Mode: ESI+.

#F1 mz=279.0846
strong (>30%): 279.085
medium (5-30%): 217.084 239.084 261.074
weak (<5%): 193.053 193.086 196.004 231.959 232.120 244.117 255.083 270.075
Ion formula probably C12H16NaO6+. A better scan would help confirm this. Retention 162 s.

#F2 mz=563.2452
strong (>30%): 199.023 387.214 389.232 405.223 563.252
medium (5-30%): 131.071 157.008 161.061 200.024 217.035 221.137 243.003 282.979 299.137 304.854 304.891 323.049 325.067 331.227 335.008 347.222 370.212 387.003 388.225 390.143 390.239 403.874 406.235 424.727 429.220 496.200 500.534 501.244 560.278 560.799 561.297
Ion formula probably C27H40NaO11+. Estimated probability 0.53. Retention 179 s.
Peaks: 131.071 = C6H11O3+ | 161.061 = C10H9O2+ | 217.035 = C8H9O7+ | 221.137 = C10H21O5+ | 299.137 = C11H23O9+ | 387.214 = C21H32NaO5+ (loss of C6H8O6) | 429.220 = C23H34NaO6+ (loss of C4H6O5) | 501.244 = C26H38NaO8+ (loss of CH2O3) | 563.252 = C27H40NaO11+ (precursor)

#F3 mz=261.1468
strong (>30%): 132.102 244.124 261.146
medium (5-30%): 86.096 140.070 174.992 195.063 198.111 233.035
[M+H]+ of C11H20N2O5; a weak lead is gamma-Glutamylleucine, CC(C)CC(NC(=O)CCC(N)C(=O)O)C(=O)O or something close to it. Likely class: Carboxylic acids and derivatives. Estimated probability 0.64. Retention 100 s.
Ranked candidates for C11H20N2O5 [M+H]+: 0.64 gamma-Glutamylleucine, CC(C)CC(NC(=O)CCC(N)C(=O)O)C(=O)O | 0.09 gamma-Glu-Ile, CCC(C)C(NC(=O)CCC(N)C(=O)O)C(=O)O | 0.27 not listed
Peaks: 86.096 = C5H12N+ (loss of C6H9NO5) | 132.102 = C6H14NO2+ (loss of C5H7NO3) | 140.070 = C7H10NO2+ (loss of C4H11NO3) | 198.111 = C10H16NO3+ (loss of CH5NO2) | 261.146 = C11H21N2O5+ (precursor)

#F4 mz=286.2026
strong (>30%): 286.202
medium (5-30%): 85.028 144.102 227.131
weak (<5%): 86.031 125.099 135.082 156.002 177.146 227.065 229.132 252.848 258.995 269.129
Ion formula C15H28NO4+; adduct and structure open. Retention 172 s.

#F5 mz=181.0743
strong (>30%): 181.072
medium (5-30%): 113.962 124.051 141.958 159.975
[M+H]+ of C7H8N4O2, probably Theophylline, Cn1c(=O)c2[nH]cnc2n(C)c1=O. Retention 107 s.

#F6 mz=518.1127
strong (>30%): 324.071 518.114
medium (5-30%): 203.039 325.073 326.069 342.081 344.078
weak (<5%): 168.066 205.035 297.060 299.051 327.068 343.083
[M+H]+ of C24H21ClFN3O7; a weak lead is 1-hydroxymidazolam beta-glucuronide, O=C(O)C1OC(OCc2ncc3n2-c2ccc(Cl)cc2C(c2ccccc2F)=NC3)C(O)C(O)C1O or something close to it. Likely class: Benzodiazepines. Estimated probability 0.67. Retention 169 s.
Ranked candidates for C24H21ClFN3O7 [M+H]+: 0.67 1-hydroxymidazolam beta-glucuronide, O=C(O)C1OC(OCc2ncc3n2-c2ccc(Cl)cc2C(c2ccccc2F)=NC3)C(O)C(O)C1O | 0.05 4-hydroxymidazolam beta-glucuronide, Cc1ncc2n1-c1ccc(Cl)cc1C(c1ccccc1F)=NC2OC1OC(C(=O)O)C(O)C(O)C1O | 0.28 not listed
Peaks: 205.035 = C7H9O7+ | 297.060 = C17H11ClFN2+ | 342.081 = C18H14ClFN3O+ (loss of C6H8O6) | 518.114 = C24H22ClFN3O7+ (precursor)

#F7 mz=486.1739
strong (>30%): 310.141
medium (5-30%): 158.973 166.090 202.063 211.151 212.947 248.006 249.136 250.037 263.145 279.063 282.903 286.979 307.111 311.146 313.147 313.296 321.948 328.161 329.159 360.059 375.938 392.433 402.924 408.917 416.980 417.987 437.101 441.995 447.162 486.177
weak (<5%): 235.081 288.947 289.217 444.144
Ion C23H29NNaO9+, likely [M+Na]+ of C23H29NO9; structure open. This ion alone may not settle the call. Estimated probability 0.90. Retention 181 s.
Peaks: 202.063 = C13H9NNa+ | 211.151 = C16H19+ | 248.006 = C7H6NO9+ | 250.037 = C11H8NO6+ | 263.145 = C19H19O+ | 279.063 = C15H12NaO4+ | 310.141 = C17H21NNaO3+ (loss of C6H8O6) | 486.177 = C23H29NNaO9+ (precursor)

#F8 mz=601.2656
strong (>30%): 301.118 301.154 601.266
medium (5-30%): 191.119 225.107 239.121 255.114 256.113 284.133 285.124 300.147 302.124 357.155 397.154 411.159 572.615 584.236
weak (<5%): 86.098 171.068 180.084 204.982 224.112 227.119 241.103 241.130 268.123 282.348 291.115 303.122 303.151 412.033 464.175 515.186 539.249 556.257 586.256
Ion formula probably C33H37N4O7+. Likely class: Tetrapyrroles and derivatives. Estimated probability 0.53. Retention 171 s.
Peaks: 86.098 = C5H12N+ | 191.119 = C11H15N2O+ | 224.112 = C8H18NO6+ | 225.107 = C7H17N2O6+ | 227.119 = C14H15N2O+ | 239.121 = C15H15N2O+ | 255.114 = C15H15N2O2+ | 285.124 = C16H17N2O3+ | 301.154 = C17H21N2O3+ | 303.151 = C20H19N2O+ | 357.155 = C18H21N4O4+ | 464.175 = C26H26NO7+ (loss of C7H11N3) | 515.186 = C29H27N2O7+ (loss of C4H10N2) | 584.236 = C33H34N3O7+ (loss of NH3) | 601.266 = C33H37N4O7+ (precursor)

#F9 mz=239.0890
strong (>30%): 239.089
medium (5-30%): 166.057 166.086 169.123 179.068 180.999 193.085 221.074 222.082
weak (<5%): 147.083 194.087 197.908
Ion formula probably C10H16NaO5+. Retention 160 s.

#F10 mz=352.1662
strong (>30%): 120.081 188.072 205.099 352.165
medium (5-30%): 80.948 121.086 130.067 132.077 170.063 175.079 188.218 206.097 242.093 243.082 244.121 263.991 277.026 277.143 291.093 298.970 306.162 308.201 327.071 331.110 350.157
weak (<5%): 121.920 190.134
[M+H]+ of C20H21N3O3; probably H-phe-trp-oh, NC(Cc1ccccc1)C(=O)NC(Cc1c[nH]c2ccccc12)C(=O)O or a near isomer. Likely class: Carboxylic acids and derivatives. Estimated probability 0.74. Retention 160 s.
Ranked candidates for C20H21N3O3 [M+H]+: 0.45 H-phe-trp-oh, NC(Cc1ccccc1)C(=O)NC(Cc1c[nH]c2ccccc12)C(=O)O | 0.55 not listed
Peaks: 120.081 = C8H10N+ | 130.067 = C9H8N+ | 132.077 = C4H10N3O2+ | 188.072 = C11H10NO2+ (loss of C9H12N2O) | 190.134 = C11H16N3+ (loss of C9H6O3) | 206.097 = C15H12N+ (loss of C5H10N2O3) | 242.093 = C13H12N3O2+ (loss of C7H10O) | 243.082 = C18H11O+ (loss of C2H11N3O2) | 306.162 = C19H20N3O+ (loss of CH2O2) | 352.165 = C20H22N3O3+ (precursor)

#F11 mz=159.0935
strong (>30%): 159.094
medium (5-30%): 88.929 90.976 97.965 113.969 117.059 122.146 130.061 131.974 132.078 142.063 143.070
Ion formula probably C10H11N2+. A better scan would help confirm this. Retention 79 s.

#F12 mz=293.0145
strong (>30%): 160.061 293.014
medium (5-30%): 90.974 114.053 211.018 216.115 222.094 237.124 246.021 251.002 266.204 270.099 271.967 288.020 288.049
[M+Na]+ of C9H10N4O2S2, probably sulfamethizole, Cc1nnc(NS(=O)(=O)c2ccc(N)cc2)s1. Likely class: Benzene and substituted derivatives. This ion alone may not settle the call. Estimated probability 0.88. Retention 148 s.
Peaks: 251.002 = C7H8N4NaOS2+ (loss of C2H2O) | 293.014 = C9H10N4NaO2S2+ (precursor)

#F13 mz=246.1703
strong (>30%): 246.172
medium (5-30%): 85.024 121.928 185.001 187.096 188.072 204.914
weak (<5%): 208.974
Ion formula probably C12H24NO4+. A better scan would help confirm this. Retention 128 s.

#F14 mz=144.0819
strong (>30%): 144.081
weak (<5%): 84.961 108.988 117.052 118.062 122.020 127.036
Ion formula probably C10H10N+. A better scan would help confirm this. Retention 82 s.

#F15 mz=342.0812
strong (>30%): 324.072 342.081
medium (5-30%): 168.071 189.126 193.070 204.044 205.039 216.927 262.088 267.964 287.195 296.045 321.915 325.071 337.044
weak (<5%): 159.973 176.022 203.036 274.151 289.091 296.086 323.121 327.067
[M+H]+ of C18H13ClFN3O; best candidate, uncertain: alpha-Hydroxymidazolam, OCc1ncc2n1-c1ccc(Cl)cc1C(c1ccccc1F)=NC2. Likely class: Benzodiazepines. Estimated probability 0.61. Retention 179 s.
Ranked candidates for C18H13ClFN3O [M+H]+: 0.61 alpha-Hydroxymidazolam, OCc1ncc2n1-c1ccc(Cl)cc1C(c1ccccc1F)=NC2 | 0.18 4-hydroxymidazolam, Cc1ncc2n1-c1ccc(Cl)cc1C(c1ccccc1F)=NC2O | 0.21 not listed
Peaks: 324.072 = C18H12ClFN3+ (loss of H2O) | 342.081 = C18H14ClFN3O+ (precursor)

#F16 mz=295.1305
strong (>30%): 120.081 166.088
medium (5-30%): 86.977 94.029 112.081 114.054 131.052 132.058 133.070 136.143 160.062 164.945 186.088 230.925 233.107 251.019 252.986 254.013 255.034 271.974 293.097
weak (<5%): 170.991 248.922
[M+H]+ of C14H18N2O5; best candidate, uncertain: Glutamylphenylalanine, NC(CCC(=O)NC(Cc1ccccc1)C(=O)O)C(=O)O. Likely class: Carboxylic acids and derivatives. Estimated probability 0.67. Retention 124 s.
Ranked candidates for C14H18N2O5 [M+H]+: 0.67 Glutamylphenylalanine, NC(CCC(=O)NC(Cc1ccccc1)C(=O)O)C(=O)O | 0.33 not listed
Peaks: 94.029 = C5H4NO+ | 114.054 = C5H8NO2+ (loss of C9H11NO3) | 120.081 = C8H10N+ (loss of C6H9NO5) | 166.088 = C9H12NO2+ (loss of C5H7NO3)

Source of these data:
Source: Homo sapiens
MS platform: maXis
Preparation in this study: Blood plasma untargeted LC-MS/MS on a maXis qTOF, positive mode.
Time: 030 min after dosing
Clinical group: after antibiotics
Treatment: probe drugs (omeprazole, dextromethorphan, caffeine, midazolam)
Material: blood plasma
Method: LC-MS/MS positive mode maXis
Study: INN - Drug Metabolism Blood
